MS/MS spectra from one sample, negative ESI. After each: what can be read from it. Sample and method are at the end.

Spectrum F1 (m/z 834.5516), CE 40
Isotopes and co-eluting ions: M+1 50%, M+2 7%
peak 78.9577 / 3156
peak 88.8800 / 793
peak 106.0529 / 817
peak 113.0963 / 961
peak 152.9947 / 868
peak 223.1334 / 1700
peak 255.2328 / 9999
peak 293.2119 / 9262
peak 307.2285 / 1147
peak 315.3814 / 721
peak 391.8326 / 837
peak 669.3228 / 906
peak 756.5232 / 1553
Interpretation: Likely the lipid PC 34:2;O2 (C42H80NO10P, [M+HCOO]-). RT = 201 s.
Peak assignments: 113.0963 C7H13O-; 223.1334 C13H19O3-; 255.2328 C16H31O2-; 293.2119 C18H29O3-; 307.2285 C19H31O3-

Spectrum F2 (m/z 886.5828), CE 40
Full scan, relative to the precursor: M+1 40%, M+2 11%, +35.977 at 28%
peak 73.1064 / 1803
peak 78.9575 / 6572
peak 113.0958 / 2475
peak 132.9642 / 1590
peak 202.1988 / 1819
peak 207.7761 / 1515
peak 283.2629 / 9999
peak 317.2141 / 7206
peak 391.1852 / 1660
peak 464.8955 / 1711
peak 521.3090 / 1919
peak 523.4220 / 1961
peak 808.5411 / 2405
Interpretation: Tentative composition C47H85NO12P-. RT = 261 s

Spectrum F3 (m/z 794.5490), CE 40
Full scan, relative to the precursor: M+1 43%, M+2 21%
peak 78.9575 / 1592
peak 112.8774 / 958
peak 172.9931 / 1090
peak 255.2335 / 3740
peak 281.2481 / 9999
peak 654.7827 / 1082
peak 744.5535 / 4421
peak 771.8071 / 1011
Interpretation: Tentative composition C42H82ClNO8P-. RT = 492 s.
Peak assignments: 255.2335 C16H31O2-; 281.2481 C18H33O2-

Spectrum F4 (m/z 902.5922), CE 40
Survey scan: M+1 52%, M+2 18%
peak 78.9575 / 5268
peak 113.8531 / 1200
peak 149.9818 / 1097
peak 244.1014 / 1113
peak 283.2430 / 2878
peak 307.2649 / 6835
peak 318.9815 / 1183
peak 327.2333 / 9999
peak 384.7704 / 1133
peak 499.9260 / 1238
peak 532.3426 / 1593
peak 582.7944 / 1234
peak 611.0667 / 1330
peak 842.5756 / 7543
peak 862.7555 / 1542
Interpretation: C51H85NO10P-; most likely C50H84NO8P as [M+HCOO]-. No structure assigned. RT = 377 s

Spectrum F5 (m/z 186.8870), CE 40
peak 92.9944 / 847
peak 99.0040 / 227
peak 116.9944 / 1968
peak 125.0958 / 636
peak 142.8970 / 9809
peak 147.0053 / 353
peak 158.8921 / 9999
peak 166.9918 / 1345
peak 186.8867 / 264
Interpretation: Reads as inorganic or metal-containing ion. RT = 836 s

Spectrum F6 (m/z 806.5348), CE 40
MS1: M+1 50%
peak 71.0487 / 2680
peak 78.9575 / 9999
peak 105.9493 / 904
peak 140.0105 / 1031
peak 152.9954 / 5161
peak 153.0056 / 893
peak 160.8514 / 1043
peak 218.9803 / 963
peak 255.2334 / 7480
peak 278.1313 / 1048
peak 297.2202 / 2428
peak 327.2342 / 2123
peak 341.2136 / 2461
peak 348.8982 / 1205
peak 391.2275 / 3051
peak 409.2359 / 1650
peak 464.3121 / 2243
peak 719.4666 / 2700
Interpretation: Tentative composition C45H77NO9P-. RT = 285 s.
Peak assignments: 140.0105 C6H4O4-•; 152.9954 C3H6O5P-; 255.2334 C16H31O2-; 297.2202 C14H34O4P-; 391.2275 C26H31O3-; 409.2359 C19H38O7P-; 719.4666 C41H68O8P- (C4H9NO lost)

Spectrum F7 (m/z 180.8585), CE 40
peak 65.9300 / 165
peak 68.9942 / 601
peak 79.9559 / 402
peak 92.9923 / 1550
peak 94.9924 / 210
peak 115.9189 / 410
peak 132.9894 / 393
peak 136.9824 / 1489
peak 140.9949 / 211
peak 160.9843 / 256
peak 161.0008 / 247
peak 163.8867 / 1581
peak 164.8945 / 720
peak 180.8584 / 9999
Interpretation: Reads as inorganic or metal-containing ion. This scan alone may not settle the call. RT = 273 s

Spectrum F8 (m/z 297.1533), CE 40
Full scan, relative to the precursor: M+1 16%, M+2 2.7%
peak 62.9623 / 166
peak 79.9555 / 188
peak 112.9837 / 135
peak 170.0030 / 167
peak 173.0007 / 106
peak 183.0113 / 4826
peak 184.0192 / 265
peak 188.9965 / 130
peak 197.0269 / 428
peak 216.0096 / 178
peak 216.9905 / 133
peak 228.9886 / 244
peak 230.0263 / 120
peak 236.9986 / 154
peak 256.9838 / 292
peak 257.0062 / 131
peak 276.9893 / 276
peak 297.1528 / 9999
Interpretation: Tentative composition C16H25O3S-. This spectrum alone may not be enough to confirm it. RT = 667 s.
Peak assignments: 183.0113 C8H7O3S- (C8H18 lost); 197.0269 C9H9O3S- (C7H16 lost); 297.1528 precursor
Ranked candidates for C16H26O3S [M-H]-: 0.17 4-decan-2-ylbenzenesulfonic acid, CCCCCCCCC(C)c1ccc(S(=O)(=O)O)cc1; 0.04 4-decan-3-ylbenzenesulfonic acid, CCCCCCCC(CC)c1ccc(S(=O)(=O)O)cc1; 0.03 C10-LAS, CCCCCCC(CCC)c1ccc(S(=O)(=O)O)cc1; 0.03 4-decan-5-ylbenzenesulfonic acid, CCCCCC(CCCC)c1ccc(S(=O)(=O)O)cc1; 0.73 none of these

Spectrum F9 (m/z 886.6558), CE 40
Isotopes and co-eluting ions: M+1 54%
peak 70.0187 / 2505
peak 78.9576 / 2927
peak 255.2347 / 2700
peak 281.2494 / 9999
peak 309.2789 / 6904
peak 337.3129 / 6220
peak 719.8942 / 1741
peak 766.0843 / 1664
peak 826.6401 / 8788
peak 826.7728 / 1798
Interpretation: The ion is C49H93NO10P-. This scan alone may not settle the call. RT = 799 s

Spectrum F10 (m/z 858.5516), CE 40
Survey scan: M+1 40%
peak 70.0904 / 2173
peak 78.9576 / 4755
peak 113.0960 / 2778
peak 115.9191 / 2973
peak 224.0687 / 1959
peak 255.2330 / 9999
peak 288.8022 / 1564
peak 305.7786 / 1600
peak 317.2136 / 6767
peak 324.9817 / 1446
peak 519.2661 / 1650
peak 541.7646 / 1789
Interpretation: C45H81NO12P-; most likely C43H78NO10P as [M+CH3COO]-. No structure assigned. RT = 208 s

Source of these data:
Source: Mus musculus
MS platform: Thermo Q Exactive Plus Orbitrap
Time: 8 weeks post-surgery
Method: negative ion mode, reversed phase C18
Genotype: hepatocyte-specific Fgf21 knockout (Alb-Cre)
Material: heart
Treatment: transverse aortic constriction
This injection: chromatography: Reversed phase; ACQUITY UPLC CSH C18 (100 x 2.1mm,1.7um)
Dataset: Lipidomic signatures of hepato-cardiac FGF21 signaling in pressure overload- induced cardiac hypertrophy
